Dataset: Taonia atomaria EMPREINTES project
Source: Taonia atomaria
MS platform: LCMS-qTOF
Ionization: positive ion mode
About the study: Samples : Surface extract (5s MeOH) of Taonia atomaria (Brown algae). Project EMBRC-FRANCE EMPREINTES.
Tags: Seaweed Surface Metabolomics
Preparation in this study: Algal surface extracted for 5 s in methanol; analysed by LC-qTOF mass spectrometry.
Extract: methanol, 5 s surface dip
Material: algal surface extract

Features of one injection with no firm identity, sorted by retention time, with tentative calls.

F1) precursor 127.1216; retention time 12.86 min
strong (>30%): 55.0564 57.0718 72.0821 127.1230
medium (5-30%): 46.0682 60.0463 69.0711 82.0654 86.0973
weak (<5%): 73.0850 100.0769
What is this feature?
Ion C7H15N2+, likely [M+H]+ of C7H14N2; structure open. A better scan would help confirm this. Estimated probability 0.84.
Ranked candidates for C7H14N2 [M+H]+: N'-butyl-N-ethylmethanediimine, CCCCN=C=NCC (0.05); CCN=C=NCC(C)C (in silico) (0.05); N-butan-2-ylidene-N'-ethylmethanimidamide, CCN=CN=C(C)CC (0.03); N'-tert-butyl-N-ethylmethanediimine, CCN=C=NC(C)(C)C (0.03); something else (0.84)
Peak formulas, by exact mass: 69.0711 C5H9+ (loss of C2H6N2); 72.0821 C4H10N+ (loss of C3H5N); 82.0654 C5H8N+ (loss of C2H7N); 86.0973 C5H12N+ (loss of C2H3N); 127.1230 precursor

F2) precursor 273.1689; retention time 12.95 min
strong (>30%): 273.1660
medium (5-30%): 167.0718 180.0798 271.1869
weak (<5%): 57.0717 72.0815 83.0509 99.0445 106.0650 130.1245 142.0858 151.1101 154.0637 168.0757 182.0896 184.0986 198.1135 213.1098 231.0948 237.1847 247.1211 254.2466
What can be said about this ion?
By mass alone: 106.0650 C7H8N+, 72.0815 C4H10N+.

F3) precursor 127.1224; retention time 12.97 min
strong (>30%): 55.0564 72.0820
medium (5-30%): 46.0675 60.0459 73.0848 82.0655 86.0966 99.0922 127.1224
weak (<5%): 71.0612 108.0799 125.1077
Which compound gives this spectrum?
Ion C7H15N2+, likely [M+H]+ of C7H14N2; structure open. Estimated probability 0.88.
Peak formulas, by exact mass: 71.0612 C3H7N2+ (loss of C4H8); 72.0820 C4H10N+ (loss of C3H5N); 82.0655 C5H8N+ (loss of C2H7N); 86.0966 C5H12N+ (loss of C2H3N); 99.0922 C5H11N2+ (loss of C2H4); 127.1224 precursor

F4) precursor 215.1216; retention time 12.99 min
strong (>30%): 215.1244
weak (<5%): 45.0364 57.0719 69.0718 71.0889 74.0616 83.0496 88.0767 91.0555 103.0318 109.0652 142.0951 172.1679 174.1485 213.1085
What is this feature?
By mass alone: 88.0767 C4H10NO+.

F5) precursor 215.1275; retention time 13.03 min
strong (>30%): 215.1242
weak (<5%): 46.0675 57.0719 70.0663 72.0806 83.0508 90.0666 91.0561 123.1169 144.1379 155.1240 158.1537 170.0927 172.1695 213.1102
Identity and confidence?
By mass alone: 123.1169 C9H15+, 72.0806 C4H10N+, 70.0663 C4H8N+.

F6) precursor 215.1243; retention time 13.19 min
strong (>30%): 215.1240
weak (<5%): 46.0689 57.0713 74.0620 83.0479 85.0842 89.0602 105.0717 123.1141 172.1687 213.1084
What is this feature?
Tentative composition C9H20NaO4+.

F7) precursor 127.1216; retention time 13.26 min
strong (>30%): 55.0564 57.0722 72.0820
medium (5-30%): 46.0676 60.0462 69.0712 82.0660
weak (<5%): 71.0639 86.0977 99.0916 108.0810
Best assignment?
Ion C7H15N2+, likely [M+H]+ of C7H14N2; structure open. A better scan would help confirm this. Estimated probability 0.88.
Ranked candidates for C7H14N2 [M+H]+: N'-butyl-N-ethylmethanediimine, CCCCN=C=NCC (0.05); CCN=C=NCC(C)C (in silico) (0.05); N-butan-2-ylidene-N'-ethylmethanimidamide, CCN=CN=C(C)CC (0.03); N'-tert-butyl-N-ethylmethanediimine, CCN=C=NC(C)(C)C (0.03); something else (0.84)
Peak formulas, by exact mass: 69.0712 C5H9+ (loss of C2H6N2); 72.0820 C4H10N+ (loss of C3H5N); 82.0660 C5H8N+ (loss of C2H7N); 86.0977 C5H12N+ (loss of C2H3N); 99.0916 C5H11N2+ (loss of C2H4)

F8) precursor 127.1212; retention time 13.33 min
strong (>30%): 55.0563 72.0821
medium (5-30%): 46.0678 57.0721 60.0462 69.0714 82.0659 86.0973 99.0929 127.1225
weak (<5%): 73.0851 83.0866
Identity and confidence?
Tentative composition C7H15N2+. A better scan would help confirm this. Estimated probability 0.59.
Peak formulas, by exact mass: 72.0821 C4H10N+ (loss of C3H5N); 82.0659 C5H8N+ (loss of C2H7N); 86.0973 C5H12N+ (loss of C2H3N); 99.0929 C5H11N2+ (loss of C2H4); 127.1225 precursor

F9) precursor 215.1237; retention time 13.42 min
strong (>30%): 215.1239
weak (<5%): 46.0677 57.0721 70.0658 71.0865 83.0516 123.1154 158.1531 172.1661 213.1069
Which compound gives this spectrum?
By mass alone: 71.0865 C5H11+, 70.0658 C4H8N+.

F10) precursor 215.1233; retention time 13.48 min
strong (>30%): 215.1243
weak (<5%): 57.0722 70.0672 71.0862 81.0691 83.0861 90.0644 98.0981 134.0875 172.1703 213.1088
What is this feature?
By mass alone: 83.0861 C6H11+, 71.0862 C5H11+.

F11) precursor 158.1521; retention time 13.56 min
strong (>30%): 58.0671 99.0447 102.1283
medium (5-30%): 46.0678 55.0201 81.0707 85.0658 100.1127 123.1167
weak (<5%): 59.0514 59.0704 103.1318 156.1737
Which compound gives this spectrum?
Tentative composition C9H20NO+.

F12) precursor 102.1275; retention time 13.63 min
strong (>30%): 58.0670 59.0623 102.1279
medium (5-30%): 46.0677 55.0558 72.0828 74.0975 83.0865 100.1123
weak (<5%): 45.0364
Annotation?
Tentative composition C6H16N+. A better scan would help confirm this.

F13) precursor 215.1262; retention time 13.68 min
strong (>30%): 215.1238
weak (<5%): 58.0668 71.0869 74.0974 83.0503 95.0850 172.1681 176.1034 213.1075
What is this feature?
By mass alone: 74.0974 C4H12N+, 71.0869 C5H11+.

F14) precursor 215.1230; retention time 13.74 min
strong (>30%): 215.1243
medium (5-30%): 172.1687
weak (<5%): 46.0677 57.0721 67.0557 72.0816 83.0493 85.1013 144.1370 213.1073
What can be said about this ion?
By mass alone: 85.1013 C6H13+, 72.0816 C4H10N+.

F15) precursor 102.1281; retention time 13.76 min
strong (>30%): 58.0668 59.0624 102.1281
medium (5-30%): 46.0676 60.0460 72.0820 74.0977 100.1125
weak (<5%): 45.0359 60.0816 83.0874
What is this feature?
Mass differences fit C2H4 to 74.0977. By mass alone: 100.1125 C6H14N+, 74.0977 C4H12N+, 72.0820 C4H10N+, 60.0816 C3H10N+.
